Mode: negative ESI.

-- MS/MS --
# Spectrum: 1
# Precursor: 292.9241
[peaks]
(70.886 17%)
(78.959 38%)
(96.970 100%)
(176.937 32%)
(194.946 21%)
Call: Reads as inorganic or metal-containing ion. Confidence 0.80. tR 22.3 min. Collision energy 37.

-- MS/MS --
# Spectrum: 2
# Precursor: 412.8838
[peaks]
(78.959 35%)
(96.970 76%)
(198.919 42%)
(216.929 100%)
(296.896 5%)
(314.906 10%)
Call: Reads as inorganic or metal-containing ion. Confidence 0.80. tR 22.3 min. Collision energy 37.

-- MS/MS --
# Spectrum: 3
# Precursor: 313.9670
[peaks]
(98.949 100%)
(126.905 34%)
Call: Reads as inorganic or metal-containing ion. Confidence 0.65. tR 22.3 min. Collision energy 37.

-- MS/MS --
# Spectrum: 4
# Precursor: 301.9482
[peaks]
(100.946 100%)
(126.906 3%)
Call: Reads as inorganic or metal-containing ion. Confidence 0.65. tR 22.4 min. Collision energy 37.

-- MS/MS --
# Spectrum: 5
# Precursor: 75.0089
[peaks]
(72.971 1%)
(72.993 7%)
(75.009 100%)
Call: The ion is C2H3O3-. A better scan would help confirm this. tR 22.4 min. Collision energy 37.

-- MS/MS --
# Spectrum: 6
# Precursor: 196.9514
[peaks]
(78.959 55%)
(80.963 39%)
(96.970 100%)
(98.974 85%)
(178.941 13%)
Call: Reads as inorganic or metal-containing ion. Confidence 0.80. tR 22.4 min. Collision energy 37.

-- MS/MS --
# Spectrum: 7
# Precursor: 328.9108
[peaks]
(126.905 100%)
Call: Reads as inorganic or metal-containing ion. Confidence 0.65. tR 22.4 min. Collision energy 37.

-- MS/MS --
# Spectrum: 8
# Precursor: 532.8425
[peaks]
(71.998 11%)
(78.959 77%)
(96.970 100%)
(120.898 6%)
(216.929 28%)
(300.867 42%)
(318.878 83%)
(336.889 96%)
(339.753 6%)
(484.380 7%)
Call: Reads as inorganic or metal-containing ion. Confidence 0.80. tR 22.4 min. Collision energy 37.

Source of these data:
Sample origin: Mus musculus
Instrument: Thermo Q Exactive Plus Orbitrap
Treatment: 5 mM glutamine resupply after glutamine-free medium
Time: 60 min after glutamine
Genotype: wild type
Material: primary hepatocytes
Sample: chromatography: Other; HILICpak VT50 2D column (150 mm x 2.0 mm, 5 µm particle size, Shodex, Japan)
Project: GLS2KO vs WT mouse hepatocytes
